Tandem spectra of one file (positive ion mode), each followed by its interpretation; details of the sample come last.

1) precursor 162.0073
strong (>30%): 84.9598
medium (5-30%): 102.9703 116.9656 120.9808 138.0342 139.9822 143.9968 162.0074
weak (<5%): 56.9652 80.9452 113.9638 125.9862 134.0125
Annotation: Reads as metal adduct ion. Confidence 0.64. RT 45 s.

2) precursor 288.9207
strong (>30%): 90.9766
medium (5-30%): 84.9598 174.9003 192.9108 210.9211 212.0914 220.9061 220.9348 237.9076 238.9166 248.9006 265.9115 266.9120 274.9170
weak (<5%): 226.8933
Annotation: Reads as inorganic or metal-containing ion. Confidence 0.80. RT 45 s.

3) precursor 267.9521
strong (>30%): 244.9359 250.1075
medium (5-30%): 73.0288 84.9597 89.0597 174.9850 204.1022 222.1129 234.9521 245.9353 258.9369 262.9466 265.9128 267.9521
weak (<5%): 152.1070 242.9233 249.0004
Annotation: Reads as inorganic or metal-containing ion. This scan alone may not settle the call. Confidence 0.77. RT 45 s.

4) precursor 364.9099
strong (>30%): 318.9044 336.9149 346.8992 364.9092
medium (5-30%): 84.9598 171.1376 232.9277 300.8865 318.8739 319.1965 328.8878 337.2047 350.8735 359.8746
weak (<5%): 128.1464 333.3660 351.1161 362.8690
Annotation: Reads as inorganic or metal-containing ion. Confidence 0.80. RT 45 s.

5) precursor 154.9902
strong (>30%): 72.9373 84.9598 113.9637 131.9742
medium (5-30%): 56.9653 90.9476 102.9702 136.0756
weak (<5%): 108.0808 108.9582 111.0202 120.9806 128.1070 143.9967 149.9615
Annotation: Reads as inorganic or metal-containing ion. Confidence 0.80. RT 45 s.

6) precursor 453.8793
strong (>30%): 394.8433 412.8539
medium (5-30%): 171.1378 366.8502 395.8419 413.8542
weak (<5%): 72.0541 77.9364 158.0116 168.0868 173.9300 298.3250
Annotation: Reads as inorganic or metal-containing ion. Confidence 0.80. RT 46 s.

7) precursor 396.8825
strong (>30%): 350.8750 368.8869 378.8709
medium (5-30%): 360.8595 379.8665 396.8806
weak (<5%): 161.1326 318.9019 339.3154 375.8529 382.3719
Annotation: Reads as inorganic or metal-containing ion. Confidence 0.80. RT 46 s.

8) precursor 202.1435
strong (>30%): 184.1332 [C10H18NO2+ (loss of H2O)]
medium (5-30%): 56.9652 84.9598 95.0492 [C6H7O+] 156.1747 175.0278 184.9693 193.9457 202.1440 [precursor]
weak (<5%): 84.0810 [C5H10N+] 86.0964 [C5H12N+] 110.0964 [C7H12N+ (loss of C3H8O3)] 156.1383 157.0174 160.0759 161.0017 178.9762 185.1367
Annotation: Tentative composition C10H20NO3+. Confidence 0.88. RT 47 s.

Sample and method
MS platform: Q Exactive
Study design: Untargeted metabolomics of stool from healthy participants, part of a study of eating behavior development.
Method: C18 RP-UHPLC, Q Exactive, positive mode
Run type: standard
Project: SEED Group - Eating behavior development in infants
Keywords: Metabolomics
